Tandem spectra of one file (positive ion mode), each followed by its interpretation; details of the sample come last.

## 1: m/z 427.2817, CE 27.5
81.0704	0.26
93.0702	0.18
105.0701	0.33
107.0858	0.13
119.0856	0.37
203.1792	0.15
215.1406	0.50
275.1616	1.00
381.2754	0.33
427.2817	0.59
Ion formula probably C25H40NaO4+.
Assigned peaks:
  81.0704 C6H9+
  93.0702 C7H9+
  105.0701 C8H9+
  107.0858 C8H11+
  119.0856 C9H11+
  203.1792 C15H23+
  215.1406 C13H20NaO+
  275.1616 C15H24NaO3+ (C10H16O lost)
  427.2817 C25H40NaO4+ (precursor)

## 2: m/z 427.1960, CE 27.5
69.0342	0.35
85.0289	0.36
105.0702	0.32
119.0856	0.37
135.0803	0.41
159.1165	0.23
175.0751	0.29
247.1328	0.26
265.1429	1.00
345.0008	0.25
Ion C21H31O9+, likely [M+H]+ of C21H30O9; structure open.
Assigned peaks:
  69.0342 C4H5O+
  85.0289 C4H5O2+
  105.0702 C8H9+
  119.0856 C9H11+
  135.0803 C9H11O+
  159.1165 C12H15+
  175.0751 C11H11O2+
  247.1328 C15H19O3+ (C6H12O6 lost)
  265.1429 C15H21O4+ (C6H10O5 lost)

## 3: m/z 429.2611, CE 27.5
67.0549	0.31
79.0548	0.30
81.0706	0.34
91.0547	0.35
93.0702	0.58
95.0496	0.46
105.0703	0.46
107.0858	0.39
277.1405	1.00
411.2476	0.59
Small ions: 107.0858 C8H11+, 105.0703 C8H9+, 95.0496 C6H7O+, 93.0702 C7H9+, 91.0547 C7H7+, 81.0706 C6H9+, 79.0548 C6H7+, 67.0549 C5H7+. Often a marker: 91.0547 (benzyl or tropylium); isomers are possible. Formula: undetermined. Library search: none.

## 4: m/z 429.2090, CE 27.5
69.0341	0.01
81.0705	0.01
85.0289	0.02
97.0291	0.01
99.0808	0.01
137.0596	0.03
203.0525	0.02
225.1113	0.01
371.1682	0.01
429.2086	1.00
Small ions: 99.0808 C6H11O+, 97.0291 C5H5O2+, 85.0289 C4H5O2+, 81.0705 C6H9+, 69.0341 C4H5O+. Formula: undetermined. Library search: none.

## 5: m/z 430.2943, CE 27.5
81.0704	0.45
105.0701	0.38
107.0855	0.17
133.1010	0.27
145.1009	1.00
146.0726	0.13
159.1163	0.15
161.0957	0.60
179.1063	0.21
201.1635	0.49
Ion formula probably C26H40NO4+.
Assigned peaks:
  81.0704 C6H9+
  105.0701 C8H9+
  107.0855 C8H11+
  133.1010 C10H13+
  145.1009 C11H13+
  146.0726 C10H10O+•
  159.1163 C12H15+
  161.0957 C11H13O+
  179.1063 C11H15O2+
  201.1635 C15H21+

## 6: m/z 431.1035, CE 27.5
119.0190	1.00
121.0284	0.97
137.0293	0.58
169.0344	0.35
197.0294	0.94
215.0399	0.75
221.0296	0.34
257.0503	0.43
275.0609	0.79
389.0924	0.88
Formula: undetermined. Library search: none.

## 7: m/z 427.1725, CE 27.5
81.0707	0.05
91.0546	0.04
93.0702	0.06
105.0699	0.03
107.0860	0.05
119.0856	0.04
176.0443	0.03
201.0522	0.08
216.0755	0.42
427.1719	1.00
Ion C22H28NaO7+, likely [M+Na]+ of C22H28O7; structure open.
Assigned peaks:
  81.0707 C6H9+
  91.0546 C7H7+
  93.0702 C7H9+
  105.0699 C8H9+
  107.0860 C8H11+
  119.0856 C9H11+
  201.0522 C10H10NaO3+
  216.0755 C11H13NaO3+•
  427.1719 C22H28NaO7+ (precursor)

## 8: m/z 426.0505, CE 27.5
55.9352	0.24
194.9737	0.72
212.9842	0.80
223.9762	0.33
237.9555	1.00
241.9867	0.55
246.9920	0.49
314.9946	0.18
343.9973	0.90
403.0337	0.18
Formula: undetermined. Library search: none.

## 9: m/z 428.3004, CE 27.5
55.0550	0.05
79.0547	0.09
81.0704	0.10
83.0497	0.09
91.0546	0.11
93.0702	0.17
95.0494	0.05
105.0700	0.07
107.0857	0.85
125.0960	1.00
Ion C23H42NO6+, likely [M+NH4]+ of C23H38O6; structure open.
Assigned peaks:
  55.0550 C4H7+
  79.0547 C6H7+
  81.0704 C6H9+
  83.0497 C5H7O+
  91.0546 C7H7+
  93.0702 C7H9+
  95.0494 C6H7O+
  105.0700 C8H9+
  107.0857 C8H11+
  125.0960 C8H13O+

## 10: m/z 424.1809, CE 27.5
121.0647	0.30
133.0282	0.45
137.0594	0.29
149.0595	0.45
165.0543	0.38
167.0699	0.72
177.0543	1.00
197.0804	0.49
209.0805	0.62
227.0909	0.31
[M+NH4]+ of C17H26O11; a weak lead is COc1cc(C(O)C(CO)OC2OC(CO)C(O)C(O)C2O)cc(OC)c1O or something close to it.
Assigned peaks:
  121.0647 C8H9O+
  133.0282 C8H5O2+
  137.0594 C8H9O2+
  149.0595 C9H9O2+
  165.0543 C9H9O3+
  167.0699 C9H11O3+
  177.0543 C10H9O3+
  197.0804 C10H13O4+
  209.0805 C11H13O4+
  227.0909 C11H15O5+ (C6H15NO6 lost)

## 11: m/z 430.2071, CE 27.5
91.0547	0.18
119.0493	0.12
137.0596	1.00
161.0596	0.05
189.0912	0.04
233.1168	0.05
Ion C20H32NO9+, likely [M+NH4]+ of C20H28O9; structure open.
Assigned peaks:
  91.0547 C7H7+
  119.0493 C8H7O+
  137.0596 C8H9O2+
  161.0596 C10H9O2+
  189.0912 C12H13O2+
  233.1168 C14H17O3+ (C6H15NO6 lost)

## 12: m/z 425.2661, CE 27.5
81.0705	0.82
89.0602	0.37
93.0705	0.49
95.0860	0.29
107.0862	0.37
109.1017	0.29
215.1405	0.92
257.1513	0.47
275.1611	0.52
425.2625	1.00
Small ions: 109.1017 C8H13+, 107.0862 C8H11+, 95.0860 C7H11+, 93.0705 C7H9+, 89.0602 C4H9O2+, 81.0705 C6H9+. Often a marker: 89.0602 (polyethylene glycol unit); isomers are possible. Formula: undetermined. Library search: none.

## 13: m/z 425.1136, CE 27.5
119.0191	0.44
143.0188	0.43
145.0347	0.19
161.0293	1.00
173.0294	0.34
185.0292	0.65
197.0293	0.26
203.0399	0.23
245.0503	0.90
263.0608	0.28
Mass differences fit C6H10O5 to 263.0608, C6H12O6 to 245.0503. Formula: undetermined. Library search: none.

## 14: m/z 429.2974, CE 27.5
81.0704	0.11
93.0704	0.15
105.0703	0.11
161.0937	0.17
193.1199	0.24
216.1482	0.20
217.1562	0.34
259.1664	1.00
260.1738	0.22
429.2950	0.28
Small ions: 105.0703 C8H9+, 93.0704 C7H9+, 81.0704 C6H9+. Candidate ion formulas, none certain: C25H42NaO4+ (score 0.44, explains 87%). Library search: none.

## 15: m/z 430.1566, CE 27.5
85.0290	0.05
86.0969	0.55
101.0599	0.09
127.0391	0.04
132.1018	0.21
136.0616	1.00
Small ions: 136.0616 C5H6N5+, 132.1018 C6H14NO2+, 101.0599 C5H9O2+, 86.0969 C5H12N+. Often a marker: 136.0616 (protonated adenine), 86.0969 (leucine or isoleucine immonium); isomers are possible. Candidate ion formulas, none certain: C16H24N5O9+ (score 0.35, explains 90%). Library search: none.

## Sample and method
Source given for the study: Illicium henryi
Instrument: Q Exactive
Study: Reference metabolome of Illicium henryi, several tissues, redundant spectra removed
